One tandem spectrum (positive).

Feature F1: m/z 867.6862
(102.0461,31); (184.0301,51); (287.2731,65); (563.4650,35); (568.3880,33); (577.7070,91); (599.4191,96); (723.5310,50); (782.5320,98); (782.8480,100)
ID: Tentative composition C53H96KO6+. Another ion of the same compound would help confirm this. Elutes at 41.0 min.

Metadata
Species: Homo sapiens
MS platform: Orbitrap Eclipse
Study design: Lipidomics of NIST SRM 1950 reference plasma was used to test a capillary LC/nanoelectrospray method on an Orbitrap Tribrid instrument. MS/MS acquisition in the Orbitrap analyzer was compared with acquisition in the quadrupole linear ion trap (QLT), each in triplicate.
This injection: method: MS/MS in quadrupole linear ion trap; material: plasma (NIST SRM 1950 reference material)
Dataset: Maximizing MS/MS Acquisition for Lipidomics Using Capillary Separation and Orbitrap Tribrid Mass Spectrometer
